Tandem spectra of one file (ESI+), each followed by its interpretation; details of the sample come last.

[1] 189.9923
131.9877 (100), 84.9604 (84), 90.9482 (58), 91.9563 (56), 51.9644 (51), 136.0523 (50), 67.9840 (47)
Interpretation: Reads as inorganic or metal-containing ion. Estimated probability 0.80. It comes off at 201 s.

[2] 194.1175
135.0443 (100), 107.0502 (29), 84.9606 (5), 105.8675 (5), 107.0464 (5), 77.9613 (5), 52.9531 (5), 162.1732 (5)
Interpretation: The ion is C11H16NO2+. This scan alone may not settle the call. Estimated probability 0.97. It comes off at 213 s.
Peak assignments: 135.0443 C8H7O2+ (C3H9N lost); 107.0502 C7H7O+ (C4H9NO lost)

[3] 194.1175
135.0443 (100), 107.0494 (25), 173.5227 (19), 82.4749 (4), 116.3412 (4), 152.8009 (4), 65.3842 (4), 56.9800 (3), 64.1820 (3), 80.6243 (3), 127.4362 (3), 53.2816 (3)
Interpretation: The ion is C11H16NO2+. Estimated probability 0.99. It comes off at 218 s.
Peak assignments: 135.0443 C8H7O2+ (C3H9N lost); 107.0494 C7H7O+ (C4H9NO lost)

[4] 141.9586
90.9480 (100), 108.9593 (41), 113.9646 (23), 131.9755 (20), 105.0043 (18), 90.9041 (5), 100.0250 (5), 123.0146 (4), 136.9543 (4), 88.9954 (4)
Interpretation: Reads as inorganic or metal-containing ion. Estimated probability 0.80. It comes off at 221 s.

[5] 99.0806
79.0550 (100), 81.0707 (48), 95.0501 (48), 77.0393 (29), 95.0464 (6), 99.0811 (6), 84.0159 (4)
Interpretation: C6H11O+; most likely C6H10O as [M+H]+. No structure assigned. It comes off at 223 s.

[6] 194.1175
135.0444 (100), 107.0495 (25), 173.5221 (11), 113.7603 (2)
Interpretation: The ion is C11H16NO2+. Estimated probability 0.99. It comes off at 229 s.
Peak assignments: 135.0444 C8H7O2+ (C3H9N lost); 107.0495 C7H7O+ (C4H9NO lost)

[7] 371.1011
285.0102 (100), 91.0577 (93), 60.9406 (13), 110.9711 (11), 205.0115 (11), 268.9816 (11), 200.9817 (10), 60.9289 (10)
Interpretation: Reads as siloxane background ion. Estimated probability 0.95. It comes off at 229 s.

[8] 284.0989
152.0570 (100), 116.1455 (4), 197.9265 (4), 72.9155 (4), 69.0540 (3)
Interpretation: C10H14N5O5+; most likely C10H13N5O5 as [M+H]+. No structure assigned. Estimated probability 0.84. It comes off at 240 s.
Peak assignments: 152.0570 C5H6N5O+ (C5H8O4 lost)
Chance of each structure for C10H13N5O5 [M+H]+: Guanosine, Nc1nc2c(ncn2C2OC(CO)C(O)C2O)c(=O)[nH]1 0.37; Crotonoside, Nc1nc(O)nc2c1ncn2C1OC(CO)C(O)C1O 0.05; other 0.58

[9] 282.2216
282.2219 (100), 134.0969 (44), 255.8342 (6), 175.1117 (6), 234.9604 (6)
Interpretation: C20H28N+; most likely C20H27N as [M+H]+. No structure assigned. Estimated probability 0.88. It comes off at 243 s.
Peak assignments: 282.2219 C20H28N+ (precursor); 134.0969 C9H12N+ (C11H16 lost)

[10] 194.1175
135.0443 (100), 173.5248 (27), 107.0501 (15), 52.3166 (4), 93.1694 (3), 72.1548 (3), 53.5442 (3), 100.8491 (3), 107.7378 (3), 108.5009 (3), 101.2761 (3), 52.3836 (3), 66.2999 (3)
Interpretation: The ion is C11H16NO2+. Estimated probability 0.99. It comes off at 248 s.
Peak assignments: 135.0443 C8H7O2+ (C3H9N lost); 107.0501 C7H7O+ (C4H9NO lost)

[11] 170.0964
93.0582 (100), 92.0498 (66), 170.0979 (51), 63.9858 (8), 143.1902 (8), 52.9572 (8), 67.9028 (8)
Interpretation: The ion is C12H12N+. This scan alone may not settle the call. Estimated probability 0.98. It comes off at 258 s.
Peak assignments: 170.0979 C12H12N+ (precursor); 93.0582 C6H7N+•; 92.0498 C6H6N+ (C6H6 lost)

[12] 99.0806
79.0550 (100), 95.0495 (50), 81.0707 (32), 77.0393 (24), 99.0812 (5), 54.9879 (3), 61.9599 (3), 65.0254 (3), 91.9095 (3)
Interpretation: C6H11O+; most likely C6H10O as [M+H]+. No structure assigned. It comes off at 275 s.

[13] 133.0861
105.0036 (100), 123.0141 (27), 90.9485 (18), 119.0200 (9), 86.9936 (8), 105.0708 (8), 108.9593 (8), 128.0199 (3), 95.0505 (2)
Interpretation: Best ion formula, uncertain: C6H13O3+. Some main peaks are unassigned, so the spectrum may be mixed. It comes off at 281 s.

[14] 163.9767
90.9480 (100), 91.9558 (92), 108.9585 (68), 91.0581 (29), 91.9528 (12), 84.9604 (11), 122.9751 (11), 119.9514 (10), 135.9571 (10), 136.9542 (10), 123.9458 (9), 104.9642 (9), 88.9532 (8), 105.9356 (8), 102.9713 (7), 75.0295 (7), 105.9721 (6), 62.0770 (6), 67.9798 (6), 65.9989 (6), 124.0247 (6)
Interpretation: Reads as inorganic or metal-containing ion. Estimated probability 0.80. It comes off at 286 s.

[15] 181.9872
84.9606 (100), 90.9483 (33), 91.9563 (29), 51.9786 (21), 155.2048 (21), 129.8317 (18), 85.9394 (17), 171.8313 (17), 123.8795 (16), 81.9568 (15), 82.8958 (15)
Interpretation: Reads as inorganic or metal-containing ion. Estimated probability 0.65. It comes off at 289 s.

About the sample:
MS platform: Thermo Fusion
Sample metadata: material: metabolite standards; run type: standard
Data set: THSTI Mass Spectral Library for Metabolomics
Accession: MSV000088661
